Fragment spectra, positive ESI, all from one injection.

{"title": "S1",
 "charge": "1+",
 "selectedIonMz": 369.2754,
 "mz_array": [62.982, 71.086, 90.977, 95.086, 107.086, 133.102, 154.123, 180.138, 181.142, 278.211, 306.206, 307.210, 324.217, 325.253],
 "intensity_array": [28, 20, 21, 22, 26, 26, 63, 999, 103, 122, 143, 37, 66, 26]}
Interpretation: Losses from the precursor: C3H9NO2 to 278.211. By mass alone: 154.123 C9H16NO+. Candidate ion formulas, none certain: C20H37N2O4+ (73% of fragment height). tR 4.7 min.

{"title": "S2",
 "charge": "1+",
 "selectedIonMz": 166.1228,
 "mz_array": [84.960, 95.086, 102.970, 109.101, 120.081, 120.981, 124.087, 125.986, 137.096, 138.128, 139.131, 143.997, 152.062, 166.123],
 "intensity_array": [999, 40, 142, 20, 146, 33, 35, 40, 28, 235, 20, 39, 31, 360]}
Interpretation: Ion formula probably C10H16NO+. Much of the strong signal is not assigned to this ion. tR 4.3 min.

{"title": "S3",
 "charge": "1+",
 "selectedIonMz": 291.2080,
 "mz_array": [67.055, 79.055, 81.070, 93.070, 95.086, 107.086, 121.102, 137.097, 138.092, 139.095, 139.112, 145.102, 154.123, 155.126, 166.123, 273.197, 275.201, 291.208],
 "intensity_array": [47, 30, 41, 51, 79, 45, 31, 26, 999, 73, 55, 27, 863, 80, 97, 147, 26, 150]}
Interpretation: Losses from the precursor: H2O to 273.197. By mass alone: 166.123 C10H16NO+, 154.123 C9H16NO+, 139.112 C9H15O+, 138.092 C8H12NO+, 95.086 C7H11+, 93.070 C7H9+. tR 4.4 min.

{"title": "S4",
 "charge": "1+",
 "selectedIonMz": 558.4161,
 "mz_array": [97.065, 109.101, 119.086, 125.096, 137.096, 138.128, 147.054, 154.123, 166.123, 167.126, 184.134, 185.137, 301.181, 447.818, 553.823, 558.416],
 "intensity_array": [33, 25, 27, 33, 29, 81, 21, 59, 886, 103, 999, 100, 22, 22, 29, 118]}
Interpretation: Candidate ion formulas, none certain: C34H56NO5+ (72% of fragment height). If C34H56NO5+: main product ions: 184.134 C10H18NO2+, 166.123 C10H16NO+, 154.123 C9H16NO+. tR 4.6 min.

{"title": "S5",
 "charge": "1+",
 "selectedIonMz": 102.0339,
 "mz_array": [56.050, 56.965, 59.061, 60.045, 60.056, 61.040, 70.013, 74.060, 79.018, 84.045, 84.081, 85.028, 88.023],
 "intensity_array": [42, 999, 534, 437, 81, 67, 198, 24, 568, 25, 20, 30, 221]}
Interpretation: Unassigned. tR 4.4 min.

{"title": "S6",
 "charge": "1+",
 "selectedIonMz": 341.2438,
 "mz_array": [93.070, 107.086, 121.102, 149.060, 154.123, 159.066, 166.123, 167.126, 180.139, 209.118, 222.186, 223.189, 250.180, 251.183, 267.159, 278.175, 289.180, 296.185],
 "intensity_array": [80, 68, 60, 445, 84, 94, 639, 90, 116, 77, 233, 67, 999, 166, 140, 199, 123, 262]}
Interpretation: Ion formula probably C18H33N2O4+. Estimated probability 0.60. tR 4.0 min.
Peak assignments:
- m/z 93.070 C7H9+
- m/z 107.086 C8H11+
- m/z 121.102 C9H13+
- m/z 149.060 C9H9O2+
- m/z 154.123 C9H16NO+
- m/z 159.066 C7H11O4+
- m/z 166.123 C10H16NO+
- m/z 180.139 C11H18NO+
- m/z 209.118 C12H17O3+
- m/z 222.186 C14H24NO+
- m/z 250.180 C15H24NO2+
- m/z 267.159 C15H23O4+
- m/z 278.175 C16H24NO3+
- m/z 296.185 C16H26NO4+

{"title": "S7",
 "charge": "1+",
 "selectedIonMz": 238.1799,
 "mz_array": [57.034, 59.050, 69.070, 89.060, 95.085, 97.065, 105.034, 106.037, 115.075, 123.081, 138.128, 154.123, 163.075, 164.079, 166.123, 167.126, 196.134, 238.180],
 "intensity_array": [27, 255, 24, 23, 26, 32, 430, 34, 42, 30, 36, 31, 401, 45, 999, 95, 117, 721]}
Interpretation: Ion formula probably C14H24NO2+. Estimated probability 0.66. tR 4.1 min.
Peak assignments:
- m/z 59.050 C3H7O+
- m/z 105.034 C7H5O+
- m/z 115.075 C6H11O2+
- m/z 166.123 C10H16NO+
- m/z 196.134 C11H18NO2+
- m/z 238.180 precursor

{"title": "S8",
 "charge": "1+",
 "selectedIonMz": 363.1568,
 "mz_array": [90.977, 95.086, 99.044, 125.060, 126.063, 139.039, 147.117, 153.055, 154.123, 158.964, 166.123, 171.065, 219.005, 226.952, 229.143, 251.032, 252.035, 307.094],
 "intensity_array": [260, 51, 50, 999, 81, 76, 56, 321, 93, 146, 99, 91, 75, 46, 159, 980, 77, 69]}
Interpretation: C16H28O7P+; most likely C16H27O7P as [M+H]+. No structure assigned. Estimated probability 0.71. tR 4.7 min.
Peak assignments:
- m/z 95.086 C7H11+
- m/z 99.044 C5H7O2+
- m/z 125.060 C7H9O2+
- m/z 139.039 C7H7O3+
- m/z 147.117 C11H15+
- m/z 153.055 C8H9O3+
- m/z 171.065 C8H11O4+
- m/z 219.005 C7H8O6P+
- m/z 229.143 C12H21O4+
- m/z 251.032 C8H12O7P+
- m/z 307.094 C12H20O7P+
